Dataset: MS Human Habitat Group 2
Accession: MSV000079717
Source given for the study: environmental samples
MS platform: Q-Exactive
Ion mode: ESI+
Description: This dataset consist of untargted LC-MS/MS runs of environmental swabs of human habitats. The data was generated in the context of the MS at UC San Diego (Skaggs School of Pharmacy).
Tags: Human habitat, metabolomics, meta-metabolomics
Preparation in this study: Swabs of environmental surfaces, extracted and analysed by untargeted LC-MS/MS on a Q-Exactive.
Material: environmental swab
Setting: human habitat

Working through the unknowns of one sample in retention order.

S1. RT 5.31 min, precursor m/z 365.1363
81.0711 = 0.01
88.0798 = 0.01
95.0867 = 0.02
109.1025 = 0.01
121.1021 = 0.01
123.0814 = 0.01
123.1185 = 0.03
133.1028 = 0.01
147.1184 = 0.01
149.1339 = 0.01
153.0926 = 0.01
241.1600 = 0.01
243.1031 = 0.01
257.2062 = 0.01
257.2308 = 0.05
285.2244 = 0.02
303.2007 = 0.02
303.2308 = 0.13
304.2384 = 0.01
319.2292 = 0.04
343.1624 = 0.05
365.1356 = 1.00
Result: The ion is C20H22NaO5+. This ion alone may not settle the call.

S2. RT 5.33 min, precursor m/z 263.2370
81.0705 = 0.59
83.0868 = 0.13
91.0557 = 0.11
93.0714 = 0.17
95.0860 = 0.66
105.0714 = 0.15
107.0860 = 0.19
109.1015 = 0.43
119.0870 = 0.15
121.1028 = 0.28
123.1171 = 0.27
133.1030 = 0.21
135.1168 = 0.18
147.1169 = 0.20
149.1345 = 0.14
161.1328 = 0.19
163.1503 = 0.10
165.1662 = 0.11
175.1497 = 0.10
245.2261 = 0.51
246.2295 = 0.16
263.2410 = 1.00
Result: By mass alone: 161.1328 C12H17+, 147.1169 C11H15+, 135.1168 C10H15+, 123.1171 C9H15+, 109.1015 C8H13+, 107.0860 C8H11+, 95.0860 C7H11+, 81.0705 C6H9+. No confident formula. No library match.

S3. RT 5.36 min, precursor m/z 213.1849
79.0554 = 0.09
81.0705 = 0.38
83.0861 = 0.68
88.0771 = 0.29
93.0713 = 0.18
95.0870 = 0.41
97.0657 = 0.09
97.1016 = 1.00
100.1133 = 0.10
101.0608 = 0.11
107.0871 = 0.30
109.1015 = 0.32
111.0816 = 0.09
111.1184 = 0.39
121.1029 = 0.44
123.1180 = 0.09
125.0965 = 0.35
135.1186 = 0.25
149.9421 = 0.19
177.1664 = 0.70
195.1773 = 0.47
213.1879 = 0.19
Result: By mass alone: 125.0965 C8H13O+, 109.1015 C8H13+, 97.1016 C7H13+, 83.0861 C6H11+, 81.0705 C6H9+. No confident formula. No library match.
